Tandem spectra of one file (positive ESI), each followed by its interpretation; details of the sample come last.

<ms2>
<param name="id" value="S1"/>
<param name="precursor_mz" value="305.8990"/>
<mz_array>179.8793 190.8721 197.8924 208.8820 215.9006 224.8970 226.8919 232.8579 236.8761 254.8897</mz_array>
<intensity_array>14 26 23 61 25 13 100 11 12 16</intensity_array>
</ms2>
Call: Likely inorganic or metal-containing ion. Estimated probability 0.80. Eluted at 13.3 min.

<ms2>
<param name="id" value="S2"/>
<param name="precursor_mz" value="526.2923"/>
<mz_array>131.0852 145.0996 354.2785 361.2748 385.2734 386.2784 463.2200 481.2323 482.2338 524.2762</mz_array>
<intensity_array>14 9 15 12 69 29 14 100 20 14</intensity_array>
<assignment>"C10H11+" "" "C24H36NO+" "C26H35N+•" "C25H37O3+" "" "" "C25H38O7P+ (loss of C2H7N)" "" ""</assignment>
</ms2>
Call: The ion is C27H45NO7P+. Likely class: Glycerophospholipids. This scan alone may not settle the call. Estimated probability 0.97. Eluted at 6.8 min.

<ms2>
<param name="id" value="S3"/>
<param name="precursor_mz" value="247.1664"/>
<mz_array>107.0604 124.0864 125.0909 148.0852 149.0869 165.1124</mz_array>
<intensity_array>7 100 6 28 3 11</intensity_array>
<assignment>"C6H7N2+" "C6H10N3+" "" "" "" "C8H13N4+ (loss of C4H6N2)"</assignment>
</ms2>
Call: Best ion formula, uncertain: C12H19N6+. Estimated probability 0.74. Eluted at 13.2 min.

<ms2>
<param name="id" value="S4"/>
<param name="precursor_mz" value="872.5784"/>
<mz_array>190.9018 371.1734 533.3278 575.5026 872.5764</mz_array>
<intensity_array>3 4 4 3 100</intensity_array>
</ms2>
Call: Best ion formula, uncertain: C50H83NO9P+. This scan alone may not settle the call. Eluted at 10.9 min.

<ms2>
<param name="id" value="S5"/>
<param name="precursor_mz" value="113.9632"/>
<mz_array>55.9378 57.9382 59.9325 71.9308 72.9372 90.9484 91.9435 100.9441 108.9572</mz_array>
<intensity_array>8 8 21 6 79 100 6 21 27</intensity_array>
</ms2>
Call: Likely inorganic or metal-containing ion. Estimated probability 0.80. Eluted at 13.3 min.

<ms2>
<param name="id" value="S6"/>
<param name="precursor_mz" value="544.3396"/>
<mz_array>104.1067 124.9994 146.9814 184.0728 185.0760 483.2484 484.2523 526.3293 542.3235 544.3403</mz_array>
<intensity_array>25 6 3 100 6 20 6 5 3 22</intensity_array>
<assignment>"C5H14NO+" "C2H6O4P+" "" "C5H15NO4P+" "" "" "" "C28H49NO6P+ (loss of H2O)" "" "precursor"</assignment>
</ms2>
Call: Probably LPC 20:4, C28H50NO7P, as [M+H]+. Estimated probability 0.73. Eluted at 6.8 min.

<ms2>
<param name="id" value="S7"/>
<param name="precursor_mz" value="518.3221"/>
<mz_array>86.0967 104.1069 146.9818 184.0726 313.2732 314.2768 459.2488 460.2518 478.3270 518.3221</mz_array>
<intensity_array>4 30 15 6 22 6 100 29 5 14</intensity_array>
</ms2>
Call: The ion is C24H50NNaO7P+. Eluted at 7.0 min.

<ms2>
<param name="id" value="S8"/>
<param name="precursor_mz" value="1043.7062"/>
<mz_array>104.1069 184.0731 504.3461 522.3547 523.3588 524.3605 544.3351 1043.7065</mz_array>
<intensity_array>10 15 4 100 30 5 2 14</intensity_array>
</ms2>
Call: The ion is C52H105N2O14P2+. Much of the strong signal is not assigned to this ion. Eluted at 7.2 min.

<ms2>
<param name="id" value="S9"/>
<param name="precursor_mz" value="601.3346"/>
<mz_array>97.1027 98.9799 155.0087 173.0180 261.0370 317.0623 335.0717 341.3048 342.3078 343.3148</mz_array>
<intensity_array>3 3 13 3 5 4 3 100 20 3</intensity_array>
<assignment>"" "" "" "" "C6H14O9P+" "" "" "C21H41O3+" "" ""</assignment>
</ms2>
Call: Best ion formula, uncertain: C27H54O12P+. This ion alone may not settle the call. Estimated probability 0.65. Eluted at 7.4 min.

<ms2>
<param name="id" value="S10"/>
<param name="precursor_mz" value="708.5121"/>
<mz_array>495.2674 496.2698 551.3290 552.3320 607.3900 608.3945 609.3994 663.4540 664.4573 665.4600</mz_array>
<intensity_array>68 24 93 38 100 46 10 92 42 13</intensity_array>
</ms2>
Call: Ranked ion formulas (unconfirmed): C44H71NO4P+, score 0.08. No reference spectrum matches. Eluted at 11.8 min.

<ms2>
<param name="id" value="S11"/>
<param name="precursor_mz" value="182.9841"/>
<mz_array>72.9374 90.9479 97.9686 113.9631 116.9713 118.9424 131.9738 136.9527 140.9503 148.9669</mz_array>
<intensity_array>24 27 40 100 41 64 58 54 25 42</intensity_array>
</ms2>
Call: Likely inorganic or metal-containing ion. Estimated probability 0.80. Eluted at 13.4 min.

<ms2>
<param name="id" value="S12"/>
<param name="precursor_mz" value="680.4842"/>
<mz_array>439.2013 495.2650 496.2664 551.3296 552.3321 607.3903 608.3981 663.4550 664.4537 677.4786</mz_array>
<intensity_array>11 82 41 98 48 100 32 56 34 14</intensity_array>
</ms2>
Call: Best ion formula, uncertain: C42H67NO4P+. This scan alone may not settle the call. Eluted at 11.8 min.

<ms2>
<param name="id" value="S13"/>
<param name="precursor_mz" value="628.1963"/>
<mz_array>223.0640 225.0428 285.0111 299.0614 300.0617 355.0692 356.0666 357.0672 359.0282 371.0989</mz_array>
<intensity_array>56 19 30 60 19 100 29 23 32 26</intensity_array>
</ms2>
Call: Likely siloxane background ion. Estimated probability 0.95. Eluted at 9.5 min.

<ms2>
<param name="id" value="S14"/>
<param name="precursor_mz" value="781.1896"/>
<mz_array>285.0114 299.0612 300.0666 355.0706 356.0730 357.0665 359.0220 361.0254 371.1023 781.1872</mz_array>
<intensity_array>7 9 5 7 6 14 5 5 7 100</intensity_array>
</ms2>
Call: Likely siloxane background ion. This scan alone may not settle the call. Estimated probability 0.93. Eluted at 10.5 min.

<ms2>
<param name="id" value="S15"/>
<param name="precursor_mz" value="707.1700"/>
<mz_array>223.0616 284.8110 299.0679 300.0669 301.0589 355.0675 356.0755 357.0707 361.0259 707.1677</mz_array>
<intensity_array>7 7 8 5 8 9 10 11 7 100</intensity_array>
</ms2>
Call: Likely siloxane background ion. This scan alone may not settle the call. Estimated probability 0.93. Eluted at 10.0 min.

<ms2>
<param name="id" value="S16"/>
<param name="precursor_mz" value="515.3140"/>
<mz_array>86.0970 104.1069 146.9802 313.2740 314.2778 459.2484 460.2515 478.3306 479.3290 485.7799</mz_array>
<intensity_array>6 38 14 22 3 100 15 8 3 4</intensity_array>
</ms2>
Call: Neutral losses: C4H8 to 459.2484. Small ions: 104.1069 C5H14NO+. Commonly read as 104.1069 (choline), though other structures fit. Formula: undetermined. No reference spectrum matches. Eluted at 7.0 min.

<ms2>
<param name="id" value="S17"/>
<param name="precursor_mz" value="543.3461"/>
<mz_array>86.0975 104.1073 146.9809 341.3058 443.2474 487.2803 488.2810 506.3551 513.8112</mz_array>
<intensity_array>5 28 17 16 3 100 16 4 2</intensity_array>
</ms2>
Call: Neutral losses: C4H8 to 487.2803. Small ions: 104.1073 C5H14NO+. Commonly read as 104.1073 (choline), though other structures fit. Formula: undetermined. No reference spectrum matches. Eluted at 7.7 min.

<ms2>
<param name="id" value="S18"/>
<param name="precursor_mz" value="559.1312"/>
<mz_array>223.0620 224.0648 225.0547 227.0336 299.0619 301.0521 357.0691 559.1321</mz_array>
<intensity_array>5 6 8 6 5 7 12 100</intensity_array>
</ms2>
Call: Likely siloxane background ion. This scan alone may not settle the call. Estimated probability 0.93. Eluted at 8.9 min.

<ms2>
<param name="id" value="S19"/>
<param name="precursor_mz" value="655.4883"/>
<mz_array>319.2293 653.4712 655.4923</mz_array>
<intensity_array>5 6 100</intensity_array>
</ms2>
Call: Best ion formula, uncertain: C39H68NaO6+. This scan alone may not settle the call. Eluted at 10.4 min.

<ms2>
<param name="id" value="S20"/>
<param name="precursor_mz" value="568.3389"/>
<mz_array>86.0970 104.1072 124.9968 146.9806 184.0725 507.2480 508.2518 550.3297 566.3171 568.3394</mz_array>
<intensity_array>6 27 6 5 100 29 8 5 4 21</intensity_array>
<assignment>"C5H12N+" "C5H14NO+" "" "" "C5H15NO4P+" "" "" "C30H49NO6P+ (loss of H2O)" "" "precursor"</assignment>
</ms2>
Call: Probably LPC 22:6, C30H50NO7P, as [M+H]+. This scan alone may not settle the call. Estimated probability 0.80. Eluted at 6.8 min.

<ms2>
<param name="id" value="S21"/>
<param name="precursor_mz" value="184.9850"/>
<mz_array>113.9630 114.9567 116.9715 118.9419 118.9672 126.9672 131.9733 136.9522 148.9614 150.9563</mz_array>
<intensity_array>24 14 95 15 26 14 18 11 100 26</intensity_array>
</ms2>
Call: Likely inorganic or metal-containing ion. Estimated probability 0.80. Eluted at 13.2 min.

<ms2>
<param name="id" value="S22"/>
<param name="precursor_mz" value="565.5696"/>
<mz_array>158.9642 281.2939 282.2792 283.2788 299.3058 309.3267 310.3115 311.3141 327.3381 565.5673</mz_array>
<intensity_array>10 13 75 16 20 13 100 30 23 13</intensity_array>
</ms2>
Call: Best ion formula, uncertain: C36H73N2O2+. This scan alone may not settle the call. Eluted at 13.1 min.

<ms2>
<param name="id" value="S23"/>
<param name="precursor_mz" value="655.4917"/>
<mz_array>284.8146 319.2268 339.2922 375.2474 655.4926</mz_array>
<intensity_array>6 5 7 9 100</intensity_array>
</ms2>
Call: Best ion formula, uncertain: C39H68NaO6+. This scan alone may not settle the call. Eluted at 10.4 min.

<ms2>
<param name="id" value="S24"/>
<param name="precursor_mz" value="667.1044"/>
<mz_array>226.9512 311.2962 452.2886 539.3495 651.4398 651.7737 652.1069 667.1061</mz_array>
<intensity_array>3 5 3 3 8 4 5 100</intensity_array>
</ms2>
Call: Likely inorganic or metal-containing ion. This scan alone may not settle the call. Estimated probability 0.76. Eluted at 11.6 min.

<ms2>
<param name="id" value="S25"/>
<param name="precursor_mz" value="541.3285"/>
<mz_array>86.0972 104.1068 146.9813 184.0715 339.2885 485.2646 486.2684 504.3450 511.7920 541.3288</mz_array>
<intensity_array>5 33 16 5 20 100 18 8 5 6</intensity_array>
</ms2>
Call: Neutral losses: C4H8 to 485.2646. Small ions: 104.1068 C5H14NO+. Commonly read as 104.1068 (choline), though other structures fit. Formula: undetermined. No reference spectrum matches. Eluted at 7.2 min.

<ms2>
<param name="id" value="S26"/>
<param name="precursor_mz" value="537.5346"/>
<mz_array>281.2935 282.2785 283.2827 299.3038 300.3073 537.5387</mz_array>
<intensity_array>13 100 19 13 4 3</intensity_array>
<assignment>"C18H37N2+" "C18H36NO+" "" "C18H39N2O+" "" "precursor"</assignment>
</ms2>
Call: Tentatively N-[2-(hexadecanoylamino)ethyl]hexadecanamide, CCCCCCCCCCCCCCCC(=O)NCCNC(=O)CCCCCCCCCCCCCCC or a related isomer (C34H68N2O2, [M+H]+). Estimated probability 0.68. Eluted at 12.0 min.
Candidates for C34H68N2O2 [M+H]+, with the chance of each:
  N-[2-(hexadecanoylamino)ethyl]hexadecanamide, CCCCCCCCCCCCCCCC(=O)NCCNC(=O)CCCCCCCCCCCCCCC: 68%
  not listed: 32%

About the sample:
Source given for the study: food metagenome
Instrument: maXis
Extract: ethanol-water (19:1)
Food category: food_source_complex
Method: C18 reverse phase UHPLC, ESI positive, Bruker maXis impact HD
Setting: solid material, frozen
Material: Mayonnaise_type_salad_dressing
Study: GFOP - Food - Beverage - Data set 1
